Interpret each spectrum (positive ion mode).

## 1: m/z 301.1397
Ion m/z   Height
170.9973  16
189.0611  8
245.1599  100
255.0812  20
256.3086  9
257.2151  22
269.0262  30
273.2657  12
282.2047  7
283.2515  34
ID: Ion formula probably C16H22NaO4+. Another ion of the same compound would help confirm this. Some main peaks are unassigned, so the spectrum may be mixed. RT = 11.9 min

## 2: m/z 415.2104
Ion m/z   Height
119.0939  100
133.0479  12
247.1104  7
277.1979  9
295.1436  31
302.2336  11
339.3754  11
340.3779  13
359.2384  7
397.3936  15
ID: Ion formula probably C24H31O6+. This scan alone may not settle the call. Some main peaks are unassigned, so the spectrum may be mixed. RT = 11.7 min

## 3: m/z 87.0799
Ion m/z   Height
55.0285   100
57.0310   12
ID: Ion formula probably C5H11O+. Some main peaks are unassigned, so the spectrum may be mixed. RT = 12.0 min

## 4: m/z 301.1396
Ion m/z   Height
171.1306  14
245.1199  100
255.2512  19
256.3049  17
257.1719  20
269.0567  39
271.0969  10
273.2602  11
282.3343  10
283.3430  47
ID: Ion formula probably C16H22NaO4+. Another ion of the same compound would help confirm this. Some main peaks are unassigned, so the spectrum may be mixed. RT = 12.0 min

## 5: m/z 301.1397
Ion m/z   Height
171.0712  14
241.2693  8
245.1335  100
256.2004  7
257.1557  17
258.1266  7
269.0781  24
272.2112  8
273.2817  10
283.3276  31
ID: Composition C16H22NaO4+; not identified further. Another ion of the same compound would help confirm this. Some main peaks are unassigned, so the spectrum may be mixed. RT = 11.9 min

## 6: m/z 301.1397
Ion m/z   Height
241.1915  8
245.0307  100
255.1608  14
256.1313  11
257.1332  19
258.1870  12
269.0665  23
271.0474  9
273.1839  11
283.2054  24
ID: Ion formula probably C16H22NaO4+. Another ion of the same compound would help confirm this. Some main peaks are unassigned, so the spectrum may be mixed. RT = 12.0 min

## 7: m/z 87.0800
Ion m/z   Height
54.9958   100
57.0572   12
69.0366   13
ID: Ion formula probably C5H11O+. This scan alone may not settle the call. Some main peaks are unassigned, so the spectrum may be mixed. RT = 11.9 min

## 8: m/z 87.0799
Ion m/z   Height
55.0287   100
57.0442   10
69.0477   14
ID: Ion formula probably C5H11O+. This scan alone may not settle the call. Some main peaks are unassigned, so the spectrum may be mixed. RT = 11.9 min

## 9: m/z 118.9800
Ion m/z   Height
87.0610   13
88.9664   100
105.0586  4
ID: Likely inorganic or metal-containing ion. This scan alone may not settle the call. RT = 11.8 min

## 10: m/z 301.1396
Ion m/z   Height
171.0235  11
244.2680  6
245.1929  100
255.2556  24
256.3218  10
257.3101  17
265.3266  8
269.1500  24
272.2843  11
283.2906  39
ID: Ion formula probably C16H22NaO4+. Another ion of the same compound would help confirm this. Some main peaks are unassigned, so the spectrum may be mixed. RT = 11.9 min

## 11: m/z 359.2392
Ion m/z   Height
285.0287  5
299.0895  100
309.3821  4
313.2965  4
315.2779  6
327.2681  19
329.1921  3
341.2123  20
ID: Likely siloxane background ion. This scan alone may not settle the call. RT = 11.9 min

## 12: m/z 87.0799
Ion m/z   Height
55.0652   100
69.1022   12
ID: Composition C5H11O+; not identified further. This scan alone may not settle the call. Some main peaks are unassigned, so the spectrum may be mixed. RT = 12.0 min

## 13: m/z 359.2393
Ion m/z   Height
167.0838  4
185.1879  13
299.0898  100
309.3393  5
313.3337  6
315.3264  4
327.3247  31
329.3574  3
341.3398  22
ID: Likely siloxane background ion. This scan alone may not settle the call. RT = 11.8 min

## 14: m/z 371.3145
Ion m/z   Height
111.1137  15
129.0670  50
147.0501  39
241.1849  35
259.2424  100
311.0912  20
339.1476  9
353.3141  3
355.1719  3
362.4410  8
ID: Ion formula probably C22H43O4+. This scan alone may not settle the call. Some main peaks are unassigned, so the spectrum may be mixed. RT = 11.7 min

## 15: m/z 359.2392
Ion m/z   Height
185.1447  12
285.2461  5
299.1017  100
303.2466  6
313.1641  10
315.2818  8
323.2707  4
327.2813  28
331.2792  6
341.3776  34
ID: Likely siloxane background ion. This scan alone may not settle the call. RT = 11.7 min

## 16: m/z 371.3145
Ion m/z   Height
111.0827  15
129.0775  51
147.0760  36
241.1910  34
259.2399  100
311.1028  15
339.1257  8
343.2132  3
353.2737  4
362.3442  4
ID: Ion formula probably C22H43O4+. This scan alone may not settle the call. Some main peaks are unassigned, so the spectrum may be mixed. RT = 11.7 min

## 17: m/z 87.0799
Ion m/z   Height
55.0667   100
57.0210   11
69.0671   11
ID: Ion formula probably C5H11O+. This scan alone may not settle the call. Some main peaks are unassigned, so the spectrum may be mixed. RT = 12.0 min

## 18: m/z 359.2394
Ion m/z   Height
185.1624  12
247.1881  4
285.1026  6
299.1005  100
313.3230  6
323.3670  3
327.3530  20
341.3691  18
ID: Likely siloxane background ion. This scan alone may not settle the call. RT = 11.8 min

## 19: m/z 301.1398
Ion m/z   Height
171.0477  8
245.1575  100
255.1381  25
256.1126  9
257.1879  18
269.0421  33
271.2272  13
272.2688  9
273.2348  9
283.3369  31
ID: Ion formula probably C16H22NaO4+. Another ion of the same compound would help confirm this. Some main peaks are unassigned, so the spectrum may be mixed. RT = 12.0 min

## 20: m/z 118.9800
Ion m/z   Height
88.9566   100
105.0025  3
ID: Likely inorganic or metal-containing ion. This scan alone may not settle the call. RT = 11.8 min

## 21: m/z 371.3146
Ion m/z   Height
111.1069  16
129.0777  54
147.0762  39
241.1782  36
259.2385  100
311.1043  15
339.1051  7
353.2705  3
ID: Ion formula probably C22H43O4+. This scan alone may not settle the call. Some main peaks are unassigned, so the spectrum may be mixed. RT = 11.7 min

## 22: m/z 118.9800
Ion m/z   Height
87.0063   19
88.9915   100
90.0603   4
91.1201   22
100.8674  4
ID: Likely inorganic or metal-containing ion. This scan alone may not settle the call. RT = 11.7 min

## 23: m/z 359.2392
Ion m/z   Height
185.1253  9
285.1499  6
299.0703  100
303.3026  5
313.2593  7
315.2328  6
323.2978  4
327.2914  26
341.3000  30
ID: Likely siloxane background ion. This scan alone may not settle the call. RT = 11.8 min

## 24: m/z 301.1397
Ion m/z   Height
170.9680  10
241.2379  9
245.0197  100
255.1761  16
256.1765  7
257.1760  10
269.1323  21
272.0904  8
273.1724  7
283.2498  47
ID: Ion formula probably C16H22NaO4+. Another ion of the same compound would help confirm this. Some main peaks are unassigned, so the spectrum may be mixed. RT = 11.9 min

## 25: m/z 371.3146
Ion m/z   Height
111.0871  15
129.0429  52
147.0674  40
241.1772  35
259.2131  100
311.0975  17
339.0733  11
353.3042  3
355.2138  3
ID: Ion formula probably C22H43O4+. This scan alone may not settle the call. Some main peaks are unassigned, so the spectrum may be mixed. RT = 11.7 min

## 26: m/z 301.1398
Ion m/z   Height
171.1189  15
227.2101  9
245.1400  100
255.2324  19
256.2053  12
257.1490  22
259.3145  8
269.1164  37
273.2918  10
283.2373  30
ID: Composition C16H22NaO4+; not identified further. Another ion of the same compound would help confirm this. Some main peaks are unassigned, so the spectrum may be mixed. RT = 12.0 min

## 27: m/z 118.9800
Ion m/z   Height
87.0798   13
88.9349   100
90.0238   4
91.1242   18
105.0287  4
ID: Likely inorganic or metal-containing ion. This scan alone may not settle the call. RT = 11.7 min

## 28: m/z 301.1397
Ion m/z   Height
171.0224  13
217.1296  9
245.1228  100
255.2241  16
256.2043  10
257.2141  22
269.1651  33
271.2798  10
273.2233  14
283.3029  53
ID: Ion formula probably C16H22NaO4+. Another ion of the same compound would help confirm this. Some main peaks are unassigned, so the spectrum may be mixed. RT = 11.9 min

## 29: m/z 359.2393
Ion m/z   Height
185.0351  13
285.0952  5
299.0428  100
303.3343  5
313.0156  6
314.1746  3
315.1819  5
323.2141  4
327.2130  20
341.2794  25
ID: Likely siloxane background ion. This scan alone may not settle the call. RT = 11.8 min

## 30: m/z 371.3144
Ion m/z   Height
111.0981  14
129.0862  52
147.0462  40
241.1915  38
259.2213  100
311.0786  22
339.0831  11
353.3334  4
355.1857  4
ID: Ion formula probably C22H43O4+. This scan alone may not settle the call. Some main peaks are unassigned, so the spectrum may be mixed. RT = 11.7 min

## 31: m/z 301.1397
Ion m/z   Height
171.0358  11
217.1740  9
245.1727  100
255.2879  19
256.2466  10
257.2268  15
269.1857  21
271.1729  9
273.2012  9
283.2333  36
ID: Composition C16H22NaO4+; not identified further. Another ion of the same compound would help confirm this. Some main peaks are unassigned, so the spectrum may be mixed. RT = 12.0 min

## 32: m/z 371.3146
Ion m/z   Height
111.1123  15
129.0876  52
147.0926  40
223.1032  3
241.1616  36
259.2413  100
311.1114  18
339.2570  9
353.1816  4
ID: Ion formula probably C22H43O4+. This scan alone may not settle the call. Some main peaks are unassigned, so the spectrum may be mixed. RT = 11.7 min

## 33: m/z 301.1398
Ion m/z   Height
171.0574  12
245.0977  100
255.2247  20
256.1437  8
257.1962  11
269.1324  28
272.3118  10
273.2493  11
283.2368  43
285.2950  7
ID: Ion formula probably C16H22NaO4+. Another ion of the same compound would help confirm this. Some main peaks are unassigned, so the spectrum may be mixed. RT = 11.9 min

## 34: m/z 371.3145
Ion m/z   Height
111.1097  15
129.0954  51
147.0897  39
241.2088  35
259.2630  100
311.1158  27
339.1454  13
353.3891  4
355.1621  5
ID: Ion formula probably C22H43O4+. This scan alone may not settle the call. Some main peaks are unassigned, so the spectrum may be mixed. RT = 11.8 min

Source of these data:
Organism or sample type: Homo sapiens
Acquired on: LTQ Orbitrap Velos (Thermo Scientific)
Material: maternal plasma
Dataset: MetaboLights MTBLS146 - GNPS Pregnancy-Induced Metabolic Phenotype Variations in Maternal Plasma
Keywords: Homo sapiens
